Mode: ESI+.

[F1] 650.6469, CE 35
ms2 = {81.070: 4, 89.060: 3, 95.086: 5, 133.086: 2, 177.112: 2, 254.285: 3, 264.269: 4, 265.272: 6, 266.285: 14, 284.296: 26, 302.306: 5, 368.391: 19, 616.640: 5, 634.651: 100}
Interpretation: The ion is C42H84NO3+. It comes off at 10.6 min.

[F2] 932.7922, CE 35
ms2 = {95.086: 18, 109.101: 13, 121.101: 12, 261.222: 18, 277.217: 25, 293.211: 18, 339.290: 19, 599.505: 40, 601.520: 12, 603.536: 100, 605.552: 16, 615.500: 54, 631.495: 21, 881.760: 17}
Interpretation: C57H106NO8+; most likely C57H102O8 as [M+NH4]+. No structure assigned. Class: Glycerolipids. Estimated probability 0.95. It comes off at 10.7 min.
Fragment ions: 95.086 = C7H11+; 109.101 = C8H13+; 261.222 = C18H29O+; 277.217 = C18H29O2+; 293.211 = C18H29O3+; 339.290 = C21H39O3+; 599.505 = C39H67O4+; 601.520 = C39H69O4+; 603.536 = C39H71O4+; 605.552 = C39H73O4+; 615.500 = C39H67O5+; 631.495 = C39H67O6+

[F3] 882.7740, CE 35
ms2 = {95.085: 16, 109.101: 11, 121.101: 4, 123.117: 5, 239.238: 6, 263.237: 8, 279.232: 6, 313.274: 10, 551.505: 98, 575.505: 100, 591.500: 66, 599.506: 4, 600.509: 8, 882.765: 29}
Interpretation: Tentative composition C53H104NO8+. Some main peaks are unassigned, so the spectrum may be mixed. It comes off at 10.7 min.

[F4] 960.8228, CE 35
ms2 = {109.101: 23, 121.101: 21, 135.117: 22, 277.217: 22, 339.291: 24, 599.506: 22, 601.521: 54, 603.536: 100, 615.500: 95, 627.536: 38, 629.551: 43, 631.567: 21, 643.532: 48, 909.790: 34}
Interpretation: Tentative composition C59H110NO8+. It comes off at 10.7 min.
Fragment ions: 109.101 = C8H13+; 277.217 = C18H29O2+; 339.291 = C21H39O3+; 599.506 = C39H67O4+; 601.521 = C39H69O4+; 603.536 = C39H71O4+; 615.500 = C39H67O5+; 627.536 = C41H71O4+; 629.551 = C41H73O4+; 631.567 = C41H75O4+; 643.532 = C41H71O5+

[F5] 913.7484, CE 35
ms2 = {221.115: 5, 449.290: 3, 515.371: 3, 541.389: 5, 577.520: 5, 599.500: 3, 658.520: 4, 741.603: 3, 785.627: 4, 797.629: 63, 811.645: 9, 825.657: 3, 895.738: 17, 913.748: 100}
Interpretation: Tentative composition C55H102NaO8+. It comes off at 10.7 min.
Fragment ions: 221.115 = C11H18NaO3+; 449.290 = C26H41O6+; 515.371 = C30H52NaO5+; 541.389 = C32H54NaO5+; 577.520 = C37H69O4+; 599.500 = C37H68NaO4+; 741.603 = C45H82NaO6+; 785.627 = C47H86NaO7+; 797.629 = C48H86NaO7+; 811.645 = C49H88NaO7+; 825.657 = C50H90NaO7+ loss of C5H12O; 895.738 = C55H100NaO7+ loss of H2O; 913.748 = C55H102NaO8+ (precursor)

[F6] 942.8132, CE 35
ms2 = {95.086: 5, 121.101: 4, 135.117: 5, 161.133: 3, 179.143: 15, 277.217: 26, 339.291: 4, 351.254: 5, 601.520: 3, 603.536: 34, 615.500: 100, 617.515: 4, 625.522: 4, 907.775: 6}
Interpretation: Tentative composition C59H108NO7+. It comes off at 10.7 min.
Fragment ions: 95.086 = C7H11+; 179.143 = C12H19O+; 277.217 = C18H29O2+; 351.254 = C21H35O4+; 603.536 = C39H71O4+; 615.500 = C39H67O5+; 625.522 = C41H69O4+; 907.775 = C59H103O6+ loss of H2O + NH3

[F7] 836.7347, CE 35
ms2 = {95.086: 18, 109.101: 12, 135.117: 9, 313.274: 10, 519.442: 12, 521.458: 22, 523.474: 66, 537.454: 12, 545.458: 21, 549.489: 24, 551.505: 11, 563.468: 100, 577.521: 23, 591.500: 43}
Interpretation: Tentative composition C51H98NO7+. It comes off at 10.7 min.
Fragment ions: 95.086 = C7H11+; 109.101 = C8H13+; 313.274 = C19H37O3+; 519.442 = C33H59O4+; 521.458 = C33H61O4+; 523.474 = C33H63O4+; 537.454 = C33H61O5+; 549.489 = C35H65O4+; 551.505 = C35H67O4+; 563.468 = C35H63O5+; 577.521 = C37H69O4+; 591.500 = C37H67O5+

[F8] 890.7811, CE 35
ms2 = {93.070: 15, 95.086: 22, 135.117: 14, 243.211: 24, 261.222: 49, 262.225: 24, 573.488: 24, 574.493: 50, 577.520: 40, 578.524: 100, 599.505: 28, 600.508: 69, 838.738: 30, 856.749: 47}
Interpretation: The ion is C55H104NO7+. Class: Glycerolipids. Estimated probability 0.93. It comes off at 10.7 min.
Fragment ions: 93.070 = C7H9+; 95.086 = C7H11+; 243.211 = C18H27+; 261.222 = C18H29O+; 573.488 = C37H65O4+; 577.520 = C37H69O4+; 838.738 = C55H98O5+•; 856.749 = C55H100O6+•

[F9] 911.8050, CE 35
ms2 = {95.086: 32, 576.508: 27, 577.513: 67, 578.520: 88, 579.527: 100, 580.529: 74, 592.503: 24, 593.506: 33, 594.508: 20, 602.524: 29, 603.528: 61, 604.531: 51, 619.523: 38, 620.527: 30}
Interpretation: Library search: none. No confident formula. Low-mass fragments fit 95.086 C7H11+. It comes off at 10.7 min.

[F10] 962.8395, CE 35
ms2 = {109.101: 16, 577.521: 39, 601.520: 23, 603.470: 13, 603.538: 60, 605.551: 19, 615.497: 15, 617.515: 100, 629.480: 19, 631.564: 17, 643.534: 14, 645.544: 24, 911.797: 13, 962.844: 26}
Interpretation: Tentative composition C59H112NO8+. It comes off at 10.7 min.
Fragment ions: 109.101 = C8H13+; 577.521 = C37H69O4+; 601.520 = C39H69O4+; 603.538 = C39H71O4+; 605.551 = C39H73O4+; 617.515 = C39H69O5+; 631.564 = C41H75O4+; 645.544 = C41H73O5+; 911.797 = C58H105NO6+•; 962.844 = C59H112NO8+ (precursor)

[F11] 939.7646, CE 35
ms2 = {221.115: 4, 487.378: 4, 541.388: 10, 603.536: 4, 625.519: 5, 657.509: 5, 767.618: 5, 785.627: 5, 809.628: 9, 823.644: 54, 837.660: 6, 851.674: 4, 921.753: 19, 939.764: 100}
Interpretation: C57H104NaO8+; most likely C57H104O8 as [M+Na]+. No structure assigned. Estimated probability 0.77. It comes off at 10.7 min.
Fragment ions: 221.115 = C11H18NaO3+; 541.388 = C32H54NaO5+; 603.536 = C39H71O4+; 767.618 = C47H84NaO6+; 809.628 = C49H86NaO7+; 823.644 = C50H88NaO7+; 837.660 = C51H90NaO7+; 851.674 = C52H92NaO7+ loss of C5H12O; 921.753 = C57H102NaO7+ loss of H2O; 939.764 = C57H104NaO8+ (precursor)

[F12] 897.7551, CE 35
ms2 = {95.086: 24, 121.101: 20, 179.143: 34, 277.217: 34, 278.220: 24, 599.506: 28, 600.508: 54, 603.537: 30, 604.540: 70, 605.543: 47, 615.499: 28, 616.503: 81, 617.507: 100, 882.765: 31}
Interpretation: The ion is C57H101O7+. Another ion of the same compound would help confirm this. It comes off at 10.7 min.

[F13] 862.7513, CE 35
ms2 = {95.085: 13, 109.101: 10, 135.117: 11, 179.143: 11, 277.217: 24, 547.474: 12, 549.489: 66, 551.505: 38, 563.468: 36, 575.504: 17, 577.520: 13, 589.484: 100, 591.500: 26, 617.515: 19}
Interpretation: Tentative composition C53H100NO7+. It comes off at 10.7 min.
Fragment ions: 95.085 = C7H11+; 109.101 = C8H13+; 179.143 = C12H19O+; 277.217 = C18H29O2+; 547.474 = C35H63O4+; 549.489 = C35H65O4+; 551.505 = C35H67O4+; 563.468 = C35H63O5+; 575.504 = C37H67O4+; 577.520 = C37H69O4+; 589.484 = C37H65O5+; 591.500 = C37H67O5+; 617.515 = C39H69O5+

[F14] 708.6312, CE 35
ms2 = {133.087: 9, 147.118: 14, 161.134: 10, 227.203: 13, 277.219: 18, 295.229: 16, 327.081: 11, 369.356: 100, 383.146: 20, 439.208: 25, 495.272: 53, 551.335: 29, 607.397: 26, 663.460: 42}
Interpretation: C47H82NO3+; most likely C47H78O3 as [M+NH4]+. No structure assigned. Some main peaks are unassigned, so the spectrum may be mixed. It comes off at 10.7 min.

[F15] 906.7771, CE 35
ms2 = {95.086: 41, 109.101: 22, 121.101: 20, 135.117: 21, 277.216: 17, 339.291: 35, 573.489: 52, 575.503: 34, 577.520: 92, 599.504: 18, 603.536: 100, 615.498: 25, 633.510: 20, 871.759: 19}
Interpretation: Tentative composition C55H104NO8+. It comes off at 10.7 min.
Fragment ions: 95.086 = C7H11+; 109.101 = C8H13+; 277.216 = C18H29O2+; 339.291 = C21H39O3+; 573.489 = C37H65O4+; 575.503 = C37H67O4+; 577.520 = C37H69O4+; 603.536 = C39H71O4+; 633.510 = C39H69O6+; 871.759 = C55H101NO6+•

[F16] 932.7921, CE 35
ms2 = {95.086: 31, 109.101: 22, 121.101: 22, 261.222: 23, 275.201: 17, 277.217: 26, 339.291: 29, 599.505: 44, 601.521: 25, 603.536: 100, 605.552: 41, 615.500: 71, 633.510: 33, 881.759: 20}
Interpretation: C57H106NO8+; most likely C57H102O8 as [M+NH4]+. No structure assigned. Class: Glycerolipids. Estimated probability 0.94. It comes off at 10.7 min.
Fragment ions: 95.086 = C7H11+; 109.101 = C8H13+; 261.222 = C18H29O+; 275.201 = C18H27O2+; 277.217 = C18H29O2+; 339.291 = C21H39O3+; 599.505 = C39H67O4+; 601.521 = C39H69O4+; 603.536 = C39H71O4+; 605.552 = C39H73O4+; 615.500 = C39H67O5+; 633.510 = C39H69O6+

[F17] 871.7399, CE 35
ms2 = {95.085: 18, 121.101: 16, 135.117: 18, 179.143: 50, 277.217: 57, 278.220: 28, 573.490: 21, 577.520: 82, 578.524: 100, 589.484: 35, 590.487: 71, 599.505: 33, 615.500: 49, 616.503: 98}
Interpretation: Tentative composition C55H99O7+. Class: Glycerolipids. Estimated probability 0.89. It comes off at 10.7 min.
Fragment ions: 95.085 = C7H11+; 179.143 = C12H19O+; 277.217 = C18H29O2+; 573.490 = C37H65O4+; 577.520 = C37H69O4+; 589.484 = C37H65O5+; 599.505 = C39H67O4+; 615.500 = C39H67O5+

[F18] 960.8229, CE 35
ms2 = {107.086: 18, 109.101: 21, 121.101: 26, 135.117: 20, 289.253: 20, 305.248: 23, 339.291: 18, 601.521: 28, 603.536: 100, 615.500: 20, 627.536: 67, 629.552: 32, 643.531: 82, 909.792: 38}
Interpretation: Tentative composition C59H110NO8+. It comes off at 10.7 min.
Fragment ions: 107.086 = C8H11+; 109.101 = C8H13+; 289.253 = C20H33O+; 305.248 = C20H33O2+; 339.291 = C21H39O3+; 601.521 = C39H69O4+; 603.536 = C39H71O4+; 615.500 = C39H67O5+; 627.536 = C41H71O4+; 629.552 = C41H73O4+; 643.531 = C41H71O5+

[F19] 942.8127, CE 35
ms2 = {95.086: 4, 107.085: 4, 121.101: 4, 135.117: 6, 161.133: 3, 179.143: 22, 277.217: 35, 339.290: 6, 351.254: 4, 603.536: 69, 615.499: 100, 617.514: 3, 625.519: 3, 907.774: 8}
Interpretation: Tentative composition C59H108NO7+. It comes off at 10.7 min.
Fragment ions: 179.143 = C12H19O+; 277.217 = C18H29O2+; 339.290 = C21H39O3+; 603.536 = C39H71O4+; 615.499 = C39H67O5+; 907.774 = C59H103O6+ loss of H2O + NH3

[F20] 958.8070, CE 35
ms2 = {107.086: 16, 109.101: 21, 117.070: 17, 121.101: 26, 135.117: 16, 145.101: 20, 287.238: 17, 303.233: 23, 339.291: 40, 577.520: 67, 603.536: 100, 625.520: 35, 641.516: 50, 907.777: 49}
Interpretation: Tentative composition C59H108NO8+. It comes off at 10.7 min.
Fragment ions: 107.086 = C8H11+; 109.101 = C8H13+; 117.070 = C9H9+; 145.101 = C11H13+; 287.238 = C20H31O+; 303.233 = C20H31O2+; 339.291 = C21H39O3+; 577.520 = C37H69O4+; 603.536 = C39H71O4+; 625.520 = C41H69O4+; 641.516 = C41H69O5+

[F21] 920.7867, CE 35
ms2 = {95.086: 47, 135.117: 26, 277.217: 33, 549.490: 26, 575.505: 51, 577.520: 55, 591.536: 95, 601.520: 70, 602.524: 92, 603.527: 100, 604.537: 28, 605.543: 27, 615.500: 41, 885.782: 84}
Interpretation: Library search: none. No confident formula. Low-mass fragments fit 95.086 C7H11+. The spectrum may be mixed. It comes off at 10.7 min.

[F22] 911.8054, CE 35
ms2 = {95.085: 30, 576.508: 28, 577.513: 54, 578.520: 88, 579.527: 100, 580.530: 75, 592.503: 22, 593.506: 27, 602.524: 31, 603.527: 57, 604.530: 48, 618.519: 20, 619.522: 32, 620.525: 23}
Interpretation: Tentative composition C54H107N2O8+. The call may need more than this one scan. Estimated probability 0.61. It comes off at 10.7 min.
Fragment ions: 95.085 = C7H11+; 577.513 = C32H69N2O6+; 580.530 = C36H70NO4+

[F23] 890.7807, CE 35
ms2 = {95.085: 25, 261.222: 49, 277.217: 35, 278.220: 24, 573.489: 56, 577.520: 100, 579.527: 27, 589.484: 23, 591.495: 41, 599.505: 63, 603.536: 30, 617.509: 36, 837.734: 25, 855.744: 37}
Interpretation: C55H104NO7+; most likely C55H100O7 as [M+NH4]+. No structure assigned. Class: Glycerolipids. Estimated probability 0.93. It comes off at 10.7 min.
Fragment ions: 95.085 = C7H11+; 261.222 = C18H29O+; 277.217 = C18H29O2+; 573.489 = C37H65O4+; 577.520 = C37H69O4+; 589.484 = C37H65O5+; 603.536 = C39H71O4+; 837.734 = C55H97O5+ loss of 2 H2O + NH3; 855.744 = C55H99O6+ loss of H2O + NH3

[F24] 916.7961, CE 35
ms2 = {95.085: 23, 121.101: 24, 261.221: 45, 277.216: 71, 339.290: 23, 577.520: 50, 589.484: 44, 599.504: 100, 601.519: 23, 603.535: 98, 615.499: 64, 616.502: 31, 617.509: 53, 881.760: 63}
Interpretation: Tentative composition C57H106NO7+. It comes off at 10.7 min.
Fragment ions: 95.085 = C7H11+; 261.221 = C18H29O+; 277.216 = C18H29O2+; 339.290 = C21H39O3+; 577.520 = C37H69O4+; 589.484 = C37H65O5+; 599.504 = C39H67O4+; 601.519 = C39H69O4+; 603.535 = C39H71O4+; 615.499 = C39H67O5+; 881.760 = C57H101O6+ loss of H2O + NH3

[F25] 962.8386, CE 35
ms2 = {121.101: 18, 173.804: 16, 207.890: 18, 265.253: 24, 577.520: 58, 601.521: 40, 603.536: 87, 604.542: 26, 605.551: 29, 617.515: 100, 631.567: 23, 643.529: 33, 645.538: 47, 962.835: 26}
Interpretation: Tentative composition C59H112NO8+. It comes off at 10.7 min.
Fragment ions: 265.253 = C18H33O+; 577.520 = C37H69O4+; 601.521 = C39H69O4+; 603.536 = C39H71O4+; 605.551 = C39H73O4+; 617.515 = C39H69O5+; 631.567 = C41H75O4+; 962.835 = C59H112NO8+ (precursor)

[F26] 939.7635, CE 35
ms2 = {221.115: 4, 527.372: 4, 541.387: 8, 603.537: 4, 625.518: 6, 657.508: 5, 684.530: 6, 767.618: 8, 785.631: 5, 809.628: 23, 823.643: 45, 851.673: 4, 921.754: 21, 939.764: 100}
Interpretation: Tentative composition C57H104NaO8+. It comes off at 10.7 min.
Fragment ions: 221.115 = C11H18NaO3+; 527.372 = C31H52NaO5+; 541.387 = C32H54NaO5+; 603.537 = C39H71O4+; 684.530 = C41H73NaO6+•; 767.618 = C47H84NaO6+; 809.628 = C49H86NaO7+; 823.643 = C50H88NaO7+; 851.673 = C52H92NaO7+ loss of C5H12O; 921.754 = C57H102NaO7+ loss of H2O; 939.764 = C57H104NaO8+ (precursor)

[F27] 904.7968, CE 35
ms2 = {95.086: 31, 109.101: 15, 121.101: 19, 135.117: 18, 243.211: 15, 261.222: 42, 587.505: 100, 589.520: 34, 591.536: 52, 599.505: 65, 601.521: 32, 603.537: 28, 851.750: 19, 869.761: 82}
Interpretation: Tentative composition C56H106NO7+. It comes off at 10.7 min.
Fragment ions: 95.086 = C7H11+; 109.101 = C8H13+; 243.211 = C18H27+; 261.222 = C18H29O+; 587.505 = C38H67O4+; 589.520 = C38H69O4+; 591.536 = C38H71O4+; 601.521 = C39H69O4+; 603.537 = C39H71O4+; 851.750 = C56H99O5+ loss of 2 H2O + NH3; 869.761 = C56H101O6+ loss of H2O + NH3

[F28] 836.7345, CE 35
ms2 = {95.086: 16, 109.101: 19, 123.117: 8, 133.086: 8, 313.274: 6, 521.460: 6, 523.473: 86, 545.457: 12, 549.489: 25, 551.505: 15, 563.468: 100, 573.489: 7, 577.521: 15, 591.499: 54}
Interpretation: Tentative composition C51H98NO7+. It comes off at 10.7 min.
Fragment ions: 95.086 = C7H11+; 109.101 = C8H13+; 123.117 = C9H15+; 313.274 = C19H37O3+; 523.473 = C33H63O4+; 549.489 = C35H65O4+; 551.505 = C35H67O4+; 563.468 = C35H63O5+; 577.521 = C37H69O4+; 591.499 = C37H67O5+

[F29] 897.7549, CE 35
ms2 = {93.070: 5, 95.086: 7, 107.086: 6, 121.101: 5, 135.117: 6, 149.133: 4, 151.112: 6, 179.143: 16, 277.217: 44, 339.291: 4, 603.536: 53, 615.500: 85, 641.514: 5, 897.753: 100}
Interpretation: Tentative composition C57H101O7+. It comes off at 10.7 min.
Fragment ions: 93.070 = C7H9+; 95.086 = C7H11+; 107.086 = C8H11+; 149.133 = C11H17+; 151.112 = C10H15O+; 179.143 = C12H19O+; 277.217 = C18H29O2+; 339.291 = C21H39O3+; 603.536 = C39H71O4+; 615.500 = C39H67O5+; 641.514 = C41H69O5+; 897.753 = C57H101O7+ (precursor)

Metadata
Species: Homo sapiens
Instrument: Obitrap ID-X Tribrid
Material: tibial bone
Time: 2-10 days (fresh, pre-placement)
Clinical group: deceased body donor
Method: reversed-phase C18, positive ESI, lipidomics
Decomposition stage: Fresh
Title: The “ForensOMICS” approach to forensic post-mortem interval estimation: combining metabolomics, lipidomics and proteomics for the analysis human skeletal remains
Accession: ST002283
